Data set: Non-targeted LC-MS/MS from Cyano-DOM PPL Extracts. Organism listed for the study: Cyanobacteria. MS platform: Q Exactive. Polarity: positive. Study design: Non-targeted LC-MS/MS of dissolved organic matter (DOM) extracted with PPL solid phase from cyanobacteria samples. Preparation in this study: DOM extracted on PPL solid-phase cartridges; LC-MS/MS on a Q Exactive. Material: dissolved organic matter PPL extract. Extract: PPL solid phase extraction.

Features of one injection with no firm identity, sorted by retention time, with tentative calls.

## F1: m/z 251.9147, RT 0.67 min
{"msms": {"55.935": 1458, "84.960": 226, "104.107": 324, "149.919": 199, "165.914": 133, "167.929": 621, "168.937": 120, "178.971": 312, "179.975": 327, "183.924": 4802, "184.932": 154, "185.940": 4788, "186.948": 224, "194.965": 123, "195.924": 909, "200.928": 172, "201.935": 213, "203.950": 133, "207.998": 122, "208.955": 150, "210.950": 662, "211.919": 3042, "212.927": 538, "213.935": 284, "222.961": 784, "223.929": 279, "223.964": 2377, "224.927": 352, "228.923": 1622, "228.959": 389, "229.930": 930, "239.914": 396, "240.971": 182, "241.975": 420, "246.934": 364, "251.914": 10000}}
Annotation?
Likely inorganic or metal-containing ion.

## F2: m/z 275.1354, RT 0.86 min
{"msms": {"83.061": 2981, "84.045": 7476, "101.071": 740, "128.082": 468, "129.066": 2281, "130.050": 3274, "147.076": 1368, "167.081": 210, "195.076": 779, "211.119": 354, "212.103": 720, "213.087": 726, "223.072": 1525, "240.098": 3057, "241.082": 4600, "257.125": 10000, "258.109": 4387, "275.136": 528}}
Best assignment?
Neutral losses: NH3 to 258.109, H2O to 257.125, H2O + NH3 to 240.098. Assigned ions: 257.125 C10H17N4O4+, 84.045 C4H6NO+. [M+H]+ of C10H18N4O5; a weak lead is H-Gln-Gln-OH, NC(=O)CCC(N)C(=O)NC(CCC(N)=O)C(=O)O or something close to it. Likely class: Carboxylic acids and derivatives.
Possible structures for C10H18N4O5 [M+H]+ (probability): H-Gln-Gln-OH, NC(=O)CCC(N)C(=O)NC(CCC(N)=O)C(=O)O (0.42); not listed (0.58)

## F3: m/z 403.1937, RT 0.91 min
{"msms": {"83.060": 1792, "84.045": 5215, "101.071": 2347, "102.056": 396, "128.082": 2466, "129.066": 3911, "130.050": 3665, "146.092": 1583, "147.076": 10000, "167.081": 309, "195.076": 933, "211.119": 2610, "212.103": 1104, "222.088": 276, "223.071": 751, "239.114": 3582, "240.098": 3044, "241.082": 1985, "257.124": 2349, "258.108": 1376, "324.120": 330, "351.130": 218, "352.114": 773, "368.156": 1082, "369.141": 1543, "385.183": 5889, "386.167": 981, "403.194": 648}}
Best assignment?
Neutral losses: H2O to 385.183, H2O + NH3 to 368.156. Fragments: 385.183 C15H25N6O6+, 239.114 C10H15N4O3+, 147.076 C5H11N2O3+, 130.050 C5H8NO3+, 129.066 C5H9N2O2+, 84.045 C4H6NO+. [M+H]+ of C15H26N6O7; a weak lead is Gln-Gln-Gln, NC(=O)CCC(N)C(=O)NC(CCC(N)=O)C(=O)NC(CCC(N)=O)C(=O)O or something close to it.
Possible structures for C15H26N6O7 [M+H]+ (probability): Gln-Gln-Gln, NC(=O)CCC(N)C(=O)NC(CCC(N)=O)C(=O)NC(CCC(N)=O)C(=O)O (0.38); not listed (0.62)

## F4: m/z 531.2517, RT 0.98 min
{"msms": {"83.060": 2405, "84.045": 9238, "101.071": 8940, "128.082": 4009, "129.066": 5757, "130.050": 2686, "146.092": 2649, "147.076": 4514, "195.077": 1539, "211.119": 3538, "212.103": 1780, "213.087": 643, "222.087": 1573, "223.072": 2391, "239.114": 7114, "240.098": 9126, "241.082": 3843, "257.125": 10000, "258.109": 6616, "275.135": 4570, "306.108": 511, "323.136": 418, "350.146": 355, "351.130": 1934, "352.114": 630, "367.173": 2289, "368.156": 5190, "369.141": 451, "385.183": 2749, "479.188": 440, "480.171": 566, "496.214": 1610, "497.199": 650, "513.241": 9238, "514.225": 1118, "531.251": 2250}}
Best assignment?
Neutral losses: NH3 to 514.225, H2O to 513.241, H2O + NH3 to 496.214. Small ions: 147.076 C5H11N2O3+, 146.092 C5H12N3O2+, 130.050 C5H8NO3+, 129.066 C5H9N2O2+, 128.082 C5H10N3O+, 101.071 C4H9N2O+, 84.045 C4H6NO+, 83.060 C4H7N2+. Candidate ion formulas, none certain: C19H39N4O13+ (100% of fragment height). If right, neutral C19H38N4O13, [M+H]+.

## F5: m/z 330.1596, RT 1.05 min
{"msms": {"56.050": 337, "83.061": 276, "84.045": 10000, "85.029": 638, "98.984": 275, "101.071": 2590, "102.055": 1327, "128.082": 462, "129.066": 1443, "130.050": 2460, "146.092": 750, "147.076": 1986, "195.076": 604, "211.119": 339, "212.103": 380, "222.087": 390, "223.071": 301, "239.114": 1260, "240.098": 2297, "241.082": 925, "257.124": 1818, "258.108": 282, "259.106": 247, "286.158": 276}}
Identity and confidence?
Small ions: 147.076 C5H11N2O3+, 146.092 C5H12N3O2+, 130.050 C5H8NO3+, 129.066 C5H9N2O2+, 102.055 C4H8NO2+, 101.071 C4H9N2O+, 85.029 C4H5O2+, 84.045 C4H6NO+. Candidate ion formulas, none certain: C13H24N5O3S+ (77% of fragment height). If right, neutral C13H23N5O3S, [M+H]+.

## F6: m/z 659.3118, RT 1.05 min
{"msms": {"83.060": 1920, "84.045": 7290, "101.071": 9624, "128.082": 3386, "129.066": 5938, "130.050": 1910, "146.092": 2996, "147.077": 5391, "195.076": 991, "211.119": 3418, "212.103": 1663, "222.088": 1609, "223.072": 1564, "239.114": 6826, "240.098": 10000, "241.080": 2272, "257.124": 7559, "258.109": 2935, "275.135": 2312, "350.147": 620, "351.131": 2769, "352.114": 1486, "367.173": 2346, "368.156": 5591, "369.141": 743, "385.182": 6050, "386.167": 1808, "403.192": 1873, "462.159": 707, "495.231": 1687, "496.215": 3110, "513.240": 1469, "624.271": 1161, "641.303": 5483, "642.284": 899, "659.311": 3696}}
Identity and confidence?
Assigned ions: 240.098 C10H14N3O4+, 101.071 C4H9N2O+, 84.045 C4H6NO+. Tentative composition C25H43N10O11+.
Possible structures for C25H42N10O11 [M+H]+ (probability): NC(=O)CCC(N)C(=O)NC(CCC(N)=O)C(=O)NC(CCC(N)=O)C(=O)NC(CCC(N)=O)C(=O)NC(CCC(N)=O)C(=O)O (0.20); CC(NC(=O)CNC(=O)C(C)NC(=O)CNC(=O)C(C)NC(=O)CNC(=O)C(C)NC(=O)CNC(=O)C(C)NC(=O)CN)C(=O)O (0.19); CC(NC(=O)C(N)CCC(N)=O)C(=O)NCC(=O)NC(CCC(N)=O)C(=O)NC(CCC(N)=O)C(=O)NC(CCC(N)=O)C(=O)O (in silico) (0.04); not listed (0.57)

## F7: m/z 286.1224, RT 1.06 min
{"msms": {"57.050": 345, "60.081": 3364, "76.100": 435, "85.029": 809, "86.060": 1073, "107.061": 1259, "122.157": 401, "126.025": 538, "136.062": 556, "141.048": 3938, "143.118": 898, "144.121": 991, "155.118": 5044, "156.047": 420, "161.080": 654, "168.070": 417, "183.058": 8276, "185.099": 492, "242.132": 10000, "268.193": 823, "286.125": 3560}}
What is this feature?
Neutral losses: CO2 to 242.132. Tentative composition C12H20N3O3S+.

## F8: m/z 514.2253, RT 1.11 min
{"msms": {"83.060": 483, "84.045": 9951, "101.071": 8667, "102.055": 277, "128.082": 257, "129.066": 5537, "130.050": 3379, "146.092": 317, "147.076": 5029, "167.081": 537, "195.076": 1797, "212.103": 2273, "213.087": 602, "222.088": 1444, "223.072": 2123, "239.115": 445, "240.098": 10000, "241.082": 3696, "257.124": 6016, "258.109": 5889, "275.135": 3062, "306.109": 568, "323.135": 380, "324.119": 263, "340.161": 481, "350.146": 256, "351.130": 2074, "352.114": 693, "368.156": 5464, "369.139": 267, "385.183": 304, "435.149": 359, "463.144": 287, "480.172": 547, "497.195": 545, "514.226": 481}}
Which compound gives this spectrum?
Likely formula C20H31N7O9 ([M+H]+, ion C20H32N7O9+).
Possible structures for C20H31N7O9 [M+H]+ (probability): NC(=O)CCC(NC(=O)C(CCC(N)=O)NC(=O)C(CCC(N)=O)NC(=O)C1CCC(=O)N1)C(=O)O (in silico) (0.13); not listed (0.87)

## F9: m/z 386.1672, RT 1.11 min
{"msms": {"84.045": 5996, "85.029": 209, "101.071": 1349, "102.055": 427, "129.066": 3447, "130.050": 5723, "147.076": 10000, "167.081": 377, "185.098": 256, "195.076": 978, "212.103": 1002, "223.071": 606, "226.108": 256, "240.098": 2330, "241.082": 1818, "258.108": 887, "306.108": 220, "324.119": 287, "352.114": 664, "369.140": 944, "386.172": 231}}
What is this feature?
[M+H]+ of C15H23N5O7; a weak lead is NC(=O)CCC(NC(=O)C(CCC(N)=O)NC(=O)C1CCC(=O)N1)C(=O)O or something close to it.
Possible structures (probability): NC(=O)CCC(NC(=O)C(CCC(N)=O)NC(=O)C1CCC(=O)N1)C(=O)O as [M+H]+ (0.18); Glu-Gln-Gln, NC(=O)CCC(NC(=O)C(CCC(N)=O)NC(=O)C(N)CCC(=O)O)C(=O)O as [M+H-H2O]+ (0.03); not listed (0.79)

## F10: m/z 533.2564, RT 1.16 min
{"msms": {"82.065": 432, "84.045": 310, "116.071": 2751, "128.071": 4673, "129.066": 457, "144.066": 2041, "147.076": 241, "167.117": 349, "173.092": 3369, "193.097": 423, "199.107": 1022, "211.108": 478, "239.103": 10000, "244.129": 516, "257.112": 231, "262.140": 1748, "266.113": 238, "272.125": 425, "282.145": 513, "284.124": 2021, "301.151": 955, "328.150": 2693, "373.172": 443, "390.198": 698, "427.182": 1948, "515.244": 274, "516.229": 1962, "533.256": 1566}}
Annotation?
Neutral losses: NH3 to 516.229. Assigned ions: 239.103 C11H15N2O4+, 173.092 C7H13N2O3+, 128.071 C6H10NO2+. Likely formula C21H36N6O10 ([M+H]+, ion C21H37N6O10+).

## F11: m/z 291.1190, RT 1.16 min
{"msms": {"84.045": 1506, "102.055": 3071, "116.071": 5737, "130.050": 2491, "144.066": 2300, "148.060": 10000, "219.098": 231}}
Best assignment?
Assigned ions: 148.060 C5H10NO4+, 130.050 C5H8NO3+, 116.071 C5H10NO2+, 102.055 C4H8NO2+. [M+H]+ of C11H18N2O7; a weak lead is CC(O)C(=O)NC(C)C(=O)NC(CCC(=O)O)C(=O)O or something close to it.
Possible structures for C11H18N2O7 [M+H]+ (probability): CC(O)C(=O)NC(C)C(=O)NC(CCC(=O)O)C(=O)O (0.69); not listed (0.31)

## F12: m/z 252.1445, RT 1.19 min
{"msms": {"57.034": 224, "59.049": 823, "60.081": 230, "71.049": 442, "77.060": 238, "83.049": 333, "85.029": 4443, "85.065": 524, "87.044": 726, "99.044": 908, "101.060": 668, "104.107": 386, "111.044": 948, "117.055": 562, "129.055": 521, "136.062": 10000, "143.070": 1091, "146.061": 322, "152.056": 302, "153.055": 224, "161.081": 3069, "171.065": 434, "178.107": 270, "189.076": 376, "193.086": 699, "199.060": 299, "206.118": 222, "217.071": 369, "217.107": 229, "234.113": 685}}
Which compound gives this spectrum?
Neutral losses: C3H9NO2 to 161.081. Fragment formulas: 161.081 C7H13O4+, 143.070 C7H11O3+, 111.044 C6H7O2+, 85.029 C4H5O2+. Likely formula C10H18O6 ([M+NH4]+, ion C10H22NO6+).

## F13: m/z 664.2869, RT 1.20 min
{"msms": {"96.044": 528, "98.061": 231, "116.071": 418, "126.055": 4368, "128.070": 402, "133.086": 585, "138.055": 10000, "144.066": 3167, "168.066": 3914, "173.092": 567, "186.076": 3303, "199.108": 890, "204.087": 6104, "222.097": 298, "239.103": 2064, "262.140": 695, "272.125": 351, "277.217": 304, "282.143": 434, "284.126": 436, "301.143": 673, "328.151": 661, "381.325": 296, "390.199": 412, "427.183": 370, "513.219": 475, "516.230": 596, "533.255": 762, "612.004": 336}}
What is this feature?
Small ions: 173.092 C7H13N2O3+, 168.066 C8H10NO3+, 144.066 C6H10NO3+, 138.055 C7H8NO2+, 133.086 C6H13O3+, 126.055 C6H8NO2+, 96.044 C5H6NO+. Candidate ion formulas, none certain: C35H42N3O10+ (100% of fragment height).

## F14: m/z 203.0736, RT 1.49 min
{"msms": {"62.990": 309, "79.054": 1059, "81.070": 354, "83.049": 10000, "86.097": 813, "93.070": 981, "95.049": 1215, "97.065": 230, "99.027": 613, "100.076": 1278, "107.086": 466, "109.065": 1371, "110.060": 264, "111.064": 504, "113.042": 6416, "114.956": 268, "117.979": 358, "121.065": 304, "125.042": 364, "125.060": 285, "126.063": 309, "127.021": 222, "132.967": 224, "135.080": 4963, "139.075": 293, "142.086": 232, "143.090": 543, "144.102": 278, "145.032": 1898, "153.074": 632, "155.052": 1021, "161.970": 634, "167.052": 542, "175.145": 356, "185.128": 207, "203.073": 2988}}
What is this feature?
Small ions: 109.065 C7H9O+, 95.049 C6H7O+, 93.070 C7H9+, 83.049 C5H7O+, 79.054 C6H7+.

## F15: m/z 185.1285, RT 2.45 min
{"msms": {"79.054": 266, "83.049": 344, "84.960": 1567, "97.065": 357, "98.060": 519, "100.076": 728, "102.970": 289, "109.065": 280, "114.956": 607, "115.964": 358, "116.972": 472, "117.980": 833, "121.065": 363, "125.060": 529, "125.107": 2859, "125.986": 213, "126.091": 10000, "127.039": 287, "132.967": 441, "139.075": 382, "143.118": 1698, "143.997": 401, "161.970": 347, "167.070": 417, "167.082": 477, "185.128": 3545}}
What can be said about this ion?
Neutral losses: C2H2O to 143.118, C2H4O2 to 125.107. Likely N-[3-(2-oxopyrrolidin-1-yl)propyl]acetamide, CC(=O)NCCCN1CCCC1=O (C9H16N2O2, [M+H]+).
Possible structures for C9H16N2O2 [M+H]+ (probability): N-[3-(2-oxopyrrolidin-1-yl)propyl]acetamide, CC(=O)NCCCN1CCCC1=O (0.73); not listed (0.27)

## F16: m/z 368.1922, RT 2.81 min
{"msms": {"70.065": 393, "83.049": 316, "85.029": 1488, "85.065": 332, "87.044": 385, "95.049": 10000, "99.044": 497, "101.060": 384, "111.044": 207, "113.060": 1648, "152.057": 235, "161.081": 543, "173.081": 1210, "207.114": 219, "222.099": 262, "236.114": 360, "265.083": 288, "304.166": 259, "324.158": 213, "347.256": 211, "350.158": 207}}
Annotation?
Tentative composition C15H30NO9+.
Possible structures for C15H26O9 [M+NH4]+ (probability): COCC(OC)C(OC(C)=O)C(OC)C(COC(C)=O)OC(C)=O (0.06); COC(COC(C)=O)C1OC(OC)C(OC)C(OC)C1OC(C)=O (0.04); COCC(OC(C)=O)C(OC)C(OC)C(COC(C)=O)OC(C)=O (0.04); not listed (0.86)
